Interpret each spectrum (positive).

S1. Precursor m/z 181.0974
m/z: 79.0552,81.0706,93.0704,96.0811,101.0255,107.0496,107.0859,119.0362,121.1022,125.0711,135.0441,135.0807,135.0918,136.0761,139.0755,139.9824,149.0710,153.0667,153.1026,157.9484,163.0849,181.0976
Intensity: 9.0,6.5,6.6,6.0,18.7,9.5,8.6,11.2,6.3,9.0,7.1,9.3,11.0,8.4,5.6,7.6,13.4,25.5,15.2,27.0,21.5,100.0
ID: Best ion formula, uncertain: C9H13N2O2+. Confidence 0.83. Retention time: 0.9 min.
Peak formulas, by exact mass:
m/z 79.0552 C6H7+
m/z 81.0706 C6H9+
m/z 93.0704 C7H9+
m/z 96.0811 C6H10N+
m/z 107.0496 C7H7O+
m/z 107.0859 C8H11+
m/z 119.0362 C7H5NO+•
m/z 125.0711 C6H9N2O+
m/z 135.0441 C8H7O2+
m/z 135.0918 C8H11N2+
m/z 136.0761 C8H10NO+
m/z 139.0755 C8H11O2+
m/z 149.0710 C8H9N2O+
m/z 153.0667 C7H9N2O2+
m/z 153.1026 C8H13N2O+
m/z 181.0976 C9H13N2O2+ (precursor)

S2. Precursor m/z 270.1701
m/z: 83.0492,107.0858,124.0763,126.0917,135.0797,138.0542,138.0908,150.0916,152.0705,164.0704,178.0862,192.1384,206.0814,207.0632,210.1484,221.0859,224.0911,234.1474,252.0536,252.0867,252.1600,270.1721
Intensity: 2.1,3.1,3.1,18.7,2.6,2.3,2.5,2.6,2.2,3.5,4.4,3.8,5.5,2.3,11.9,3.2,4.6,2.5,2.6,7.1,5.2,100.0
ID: Ion C14H24NO4+, likely [M+H]+ of C14H23NO4; structure open. Retention time: 1.6 min.

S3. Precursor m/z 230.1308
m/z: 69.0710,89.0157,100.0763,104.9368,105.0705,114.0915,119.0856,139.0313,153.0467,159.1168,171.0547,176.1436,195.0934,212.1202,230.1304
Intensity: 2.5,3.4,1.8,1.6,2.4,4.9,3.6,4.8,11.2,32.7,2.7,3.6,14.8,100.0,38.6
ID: Neutral losses: H2O to 212.1202, H2O + NH3 to 195.0934. Retention time: 3.0 min.

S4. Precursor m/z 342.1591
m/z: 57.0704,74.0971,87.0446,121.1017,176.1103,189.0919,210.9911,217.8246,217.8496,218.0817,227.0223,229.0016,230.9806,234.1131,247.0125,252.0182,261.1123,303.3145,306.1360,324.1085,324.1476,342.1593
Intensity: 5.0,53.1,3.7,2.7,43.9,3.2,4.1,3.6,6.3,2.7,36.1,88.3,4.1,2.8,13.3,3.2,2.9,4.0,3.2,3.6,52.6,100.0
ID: By mass alone: 74.0971 C4H12N+, 57.0704 C4H9+. Retention time: 3.2 min.

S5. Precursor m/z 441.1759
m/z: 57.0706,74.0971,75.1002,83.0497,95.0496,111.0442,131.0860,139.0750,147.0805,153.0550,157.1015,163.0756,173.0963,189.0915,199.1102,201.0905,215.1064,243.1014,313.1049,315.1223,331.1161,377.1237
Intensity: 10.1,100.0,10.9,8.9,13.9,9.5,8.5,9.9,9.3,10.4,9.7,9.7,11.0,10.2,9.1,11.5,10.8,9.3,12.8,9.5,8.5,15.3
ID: Best ion formula, uncertain: C21H29O10+. Some main peaks are unassigned, so the spectrum may be mixed. Retention time: 3.4 min.

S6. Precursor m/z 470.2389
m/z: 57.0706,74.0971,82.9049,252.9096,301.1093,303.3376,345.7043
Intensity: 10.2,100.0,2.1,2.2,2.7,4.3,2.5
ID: By mass alone: 74.0971 C4H12N+. Formula candidates: C23H36NO9+, score 0.35. Retention time: 3.5 min.

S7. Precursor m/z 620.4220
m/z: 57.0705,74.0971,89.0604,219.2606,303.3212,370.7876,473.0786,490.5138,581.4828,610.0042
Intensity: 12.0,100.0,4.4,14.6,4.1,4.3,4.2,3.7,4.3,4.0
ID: By mass alone: 74.0971 C4H12N+, 57.0705 C4H9+. Retention time: 3.7 min.

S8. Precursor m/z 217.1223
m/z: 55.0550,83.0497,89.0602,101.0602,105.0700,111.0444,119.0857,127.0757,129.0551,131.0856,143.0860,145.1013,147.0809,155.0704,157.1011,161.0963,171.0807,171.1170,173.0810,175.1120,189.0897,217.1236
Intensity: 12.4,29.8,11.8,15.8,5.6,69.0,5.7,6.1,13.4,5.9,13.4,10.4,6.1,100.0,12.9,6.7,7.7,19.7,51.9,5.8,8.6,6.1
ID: Composition C14H17O2+; not identified further. Confidence 0.99. Retention time: 3.8 min.
Peak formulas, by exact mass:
m/z 55.0550 C4H7+
m/z 83.0497 C5H7O+
m/z 101.0602 C5H9O2+
m/z 105.0700 C8H9+
m/z 111.0444 C6H7O2+
m/z 119.0857 C9H11+
m/z 127.0757 C7H11O2+
m/z 131.0856 C10H11+
m/z 143.0860 C11H11+
m/z 145.1013 C11H13+
m/z 147.0809 C10H11O+
m/z 157.1011 C12H13+
m/z 161.0963 C11H13O+
m/z 171.0807 C12H11O+
m/z 171.1170 C13H15+
m/z 175.1120 C12H15O+
m/z 217.1236 C14H17O2+ (precursor)

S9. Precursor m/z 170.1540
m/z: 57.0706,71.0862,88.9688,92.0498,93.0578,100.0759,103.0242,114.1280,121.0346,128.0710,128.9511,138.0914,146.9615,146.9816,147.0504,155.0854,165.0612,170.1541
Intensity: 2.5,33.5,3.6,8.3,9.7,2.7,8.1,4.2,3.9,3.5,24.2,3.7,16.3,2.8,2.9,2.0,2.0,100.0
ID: Composition C10H20NO+; not identified further. May be an in-source fragment. Retention time: 4.0 min.

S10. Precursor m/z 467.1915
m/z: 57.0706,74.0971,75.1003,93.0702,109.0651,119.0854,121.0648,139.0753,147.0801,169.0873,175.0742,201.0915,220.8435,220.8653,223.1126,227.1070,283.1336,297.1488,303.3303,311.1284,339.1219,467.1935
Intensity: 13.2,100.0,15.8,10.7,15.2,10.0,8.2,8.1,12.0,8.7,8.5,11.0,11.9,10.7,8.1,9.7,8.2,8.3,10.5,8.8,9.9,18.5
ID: By mass alone: 121.0648 C8H9O+, 109.0651 C7H9O+, 93.0702 C7H9+, 74.0971 C4H12N+. Retention time: 4.4 min.

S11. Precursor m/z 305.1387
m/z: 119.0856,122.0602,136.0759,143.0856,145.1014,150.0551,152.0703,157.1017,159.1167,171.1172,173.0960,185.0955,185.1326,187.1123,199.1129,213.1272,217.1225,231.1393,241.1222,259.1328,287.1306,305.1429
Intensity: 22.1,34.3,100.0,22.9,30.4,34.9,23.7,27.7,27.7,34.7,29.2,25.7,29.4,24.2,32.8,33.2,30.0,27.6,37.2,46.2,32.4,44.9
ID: Composition C17H21O5+; not identified further. Confidence 0.93. Retention time: 4.5 min.
Peak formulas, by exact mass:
m/z 119.0856 C9H11+
m/z 143.0856 C11H11+
m/z 145.1014 C11H13+
m/z 157.1017 C12H13+
m/z 159.1167 C12H15+
m/z 171.1172 C13H15+
m/z 173.0960 C12H13O+
m/z 185.1326 C14H17+
m/z 187.1123 C13H15O+
m/z 199.1129 C14H15O+
m/z 213.1272 C15H17O+
m/z 217.1225 C14H17O2+
m/z 231.1393 C15H19O2+
m/z 241.1222 C16H17O2+
m/z 259.1328 C16H19O3+
m/z 305.1429 C17H21O5+ (precursor)

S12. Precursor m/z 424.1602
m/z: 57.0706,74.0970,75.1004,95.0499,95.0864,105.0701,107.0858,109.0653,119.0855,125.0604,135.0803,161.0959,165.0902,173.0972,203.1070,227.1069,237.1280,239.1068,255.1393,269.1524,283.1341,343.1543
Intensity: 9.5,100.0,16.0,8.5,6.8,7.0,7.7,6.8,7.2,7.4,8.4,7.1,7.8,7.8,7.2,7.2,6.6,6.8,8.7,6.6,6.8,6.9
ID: Best ion formula, uncertain: C20H26NO9+. This spectrum alone may not be enough to confirm it. Confidence 0.63. Retention time: 4.9 min.
Peak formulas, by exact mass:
m/z 57.0706 C4H9+
m/z 95.0499 C6H7O+
m/z 95.0864 C7H11+
m/z 105.0701 C8H9+
m/z 107.0858 C8H11+
m/z 109.0653 C7H9O+
m/z 119.0855 C9H11+
m/z 125.0604 C7H9O2+
m/z 135.0803 C9H11O+
m/z 161.0959 C11H13O+
m/z 173.0972 C12H13O+
m/z 203.1070 C13H15O2+
m/z 227.1069 C15H15O2+
m/z 237.1280 C17H17O+
m/z 239.1068 C16H15O2+
m/z 255.1393 C17H19O2+
m/z 283.1341 C18H19O3+

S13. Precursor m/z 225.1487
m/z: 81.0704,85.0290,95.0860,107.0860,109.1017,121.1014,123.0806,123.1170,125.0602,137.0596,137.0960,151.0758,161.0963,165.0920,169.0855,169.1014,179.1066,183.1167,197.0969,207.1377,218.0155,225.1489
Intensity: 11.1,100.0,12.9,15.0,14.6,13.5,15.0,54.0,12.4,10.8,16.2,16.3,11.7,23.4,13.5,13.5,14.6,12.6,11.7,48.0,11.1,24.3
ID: Ion C13H21O3+, likely [M+H]+ of C13H20O3; structure open. Confidence 0.90. Retention time: 5.1 min.
Peak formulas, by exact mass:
m/z 81.0704 C6H9+
m/z 85.0290 C4H5O2+
m/z 95.0860 C7H11+
m/z 107.0860 C8H11+
m/z 109.1017 C8H13+
m/z 121.1014 C9H13+
m/z 123.0806 C8H11O+
m/z 123.1170 C9H15+
m/z 125.0602 C7H9O2+
m/z 137.0596 C8H9O2+
m/z 137.0960 C9H13O+
m/z 151.0758 C9H11O2+
m/z 161.0963 C11H13O+
m/z 165.0920 C10H13O2+
m/z 179.1066 C11H15O2+
m/z 225.1489 C13H21O3+ (precursor)

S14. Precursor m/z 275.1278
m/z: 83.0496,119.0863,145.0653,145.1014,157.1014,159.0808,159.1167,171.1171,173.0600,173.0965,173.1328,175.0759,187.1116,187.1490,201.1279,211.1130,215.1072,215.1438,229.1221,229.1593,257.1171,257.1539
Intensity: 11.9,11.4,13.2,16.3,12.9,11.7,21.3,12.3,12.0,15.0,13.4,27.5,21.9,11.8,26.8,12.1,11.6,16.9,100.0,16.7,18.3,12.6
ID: Composition C16H19O4+; not identified further. Confidence 0.99. Retention time: 6.2 min.
Peak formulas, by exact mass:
m/z 83.0496 C5H7O+
m/z 119.0863 C9H11+
m/z 145.0653 C10H9O+
m/z 145.1014 C11H13+
m/z 157.1014 C12H13+
m/z 159.0808 C11H11O+
m/z 159.1167 C12H15+
m/z 171.1171 C13H15+
m/z 173.0600 C11H9O2+
m/z 173.0965 C12H13O+
m/z 173.1328 C13H17+
m/z 175.0759 C11H11O2+
m/z 187.1116 C13H15O+
m/z 187.1490 C14H19+
m/z 201.1279 C14H17O+
m/z 211.1130 C15H15O+
m/z 215.1072 C14H15O2+

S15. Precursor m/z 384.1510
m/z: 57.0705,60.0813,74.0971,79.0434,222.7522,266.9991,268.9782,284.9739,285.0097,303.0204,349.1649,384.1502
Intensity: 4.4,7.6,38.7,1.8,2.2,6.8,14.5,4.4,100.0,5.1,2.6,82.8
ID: Likely siloxane background ion. Confidence 0.95. Retention time: 6.5 min.

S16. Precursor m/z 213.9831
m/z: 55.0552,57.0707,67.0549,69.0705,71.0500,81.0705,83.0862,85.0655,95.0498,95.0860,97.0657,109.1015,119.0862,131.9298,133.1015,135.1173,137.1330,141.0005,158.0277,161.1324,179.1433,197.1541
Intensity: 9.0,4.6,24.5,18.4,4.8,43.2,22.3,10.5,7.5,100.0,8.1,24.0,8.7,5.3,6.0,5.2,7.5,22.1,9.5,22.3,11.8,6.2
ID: Probably not a sample metabolite as such: iron adduct ion, FeC6H9N3Cl+. Confidence 0.67. Retention time: 6.5 min.

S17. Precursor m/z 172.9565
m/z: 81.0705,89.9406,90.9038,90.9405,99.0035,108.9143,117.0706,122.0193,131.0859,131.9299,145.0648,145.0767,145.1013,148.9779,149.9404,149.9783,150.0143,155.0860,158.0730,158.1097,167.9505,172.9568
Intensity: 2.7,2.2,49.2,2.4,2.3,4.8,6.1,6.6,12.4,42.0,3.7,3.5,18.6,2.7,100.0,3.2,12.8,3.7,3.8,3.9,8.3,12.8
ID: Likely inorganic or metal-containing ion. Confidence 0.80. Retention time: 6.7 min.

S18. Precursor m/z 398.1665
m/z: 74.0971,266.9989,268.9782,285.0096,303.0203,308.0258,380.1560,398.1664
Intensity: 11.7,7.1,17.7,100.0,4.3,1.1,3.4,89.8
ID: Likely siloxane background ion. Confidence 0.95. Retention time: 6.9 min.

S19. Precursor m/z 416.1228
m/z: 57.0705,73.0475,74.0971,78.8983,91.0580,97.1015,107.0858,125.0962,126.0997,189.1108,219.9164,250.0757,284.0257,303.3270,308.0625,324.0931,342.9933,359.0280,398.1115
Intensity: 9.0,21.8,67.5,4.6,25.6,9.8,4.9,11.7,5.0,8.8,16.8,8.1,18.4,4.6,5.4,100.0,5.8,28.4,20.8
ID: By mass alone: 125.0962 C8H13O+, 97.1015 C7H13+, 74.0971 C4H12N+, 57.0705 C4H9+. Retention time: 7.4 min.

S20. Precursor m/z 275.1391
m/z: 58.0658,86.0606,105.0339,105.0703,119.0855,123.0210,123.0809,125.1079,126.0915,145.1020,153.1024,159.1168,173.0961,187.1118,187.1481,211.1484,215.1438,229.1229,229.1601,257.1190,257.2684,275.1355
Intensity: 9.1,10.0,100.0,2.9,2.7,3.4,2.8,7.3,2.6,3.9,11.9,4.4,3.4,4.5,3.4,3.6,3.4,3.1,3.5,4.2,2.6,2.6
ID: Best ion formula, uncertain: C15H19N2O3+. This ion alone may not settle the call. Confidence 0.54. Retention time: 7.5 min.
Peak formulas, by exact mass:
m/z 58.0658 C3H8N+
m/z 86.0606 C4H8NO+
m/z 105.0339 C7H5O+
m/z 125.1079 C7H13N2+
m/z 153.1024 C8H13N2O+
m/z 159.1168 C12H15+
m/z 187.1118 C13H15O+

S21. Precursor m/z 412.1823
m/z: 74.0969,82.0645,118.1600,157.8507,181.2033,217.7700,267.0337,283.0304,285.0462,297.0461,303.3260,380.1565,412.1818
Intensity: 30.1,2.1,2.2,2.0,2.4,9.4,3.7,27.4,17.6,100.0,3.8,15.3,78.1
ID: Neutral losses: CH4O to 380.1565. By mass alone: 74.0969 C4H12N+. Retention time: 7.9 min.

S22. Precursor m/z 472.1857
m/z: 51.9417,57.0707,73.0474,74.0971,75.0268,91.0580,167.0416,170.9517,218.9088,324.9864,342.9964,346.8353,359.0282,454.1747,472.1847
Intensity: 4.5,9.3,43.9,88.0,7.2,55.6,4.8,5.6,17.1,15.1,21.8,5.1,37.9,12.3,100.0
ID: Likely metal adduct ion. Confidence 0.95. Retention time: 8.3 min.

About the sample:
Source given for the study: environmental samples
Instrument: Q Exactive HF
Preparation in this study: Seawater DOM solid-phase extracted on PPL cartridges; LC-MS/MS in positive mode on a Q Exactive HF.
Run details: extract: PPL solid-phase extraction; method: LC-MS/MS positive mode, Q Exactive HF; material: seawater dissolved organic matter; setting: incubation experiment E2
Project: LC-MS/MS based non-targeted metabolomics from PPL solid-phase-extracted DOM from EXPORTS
Tags: DOM, LC-MS/MS
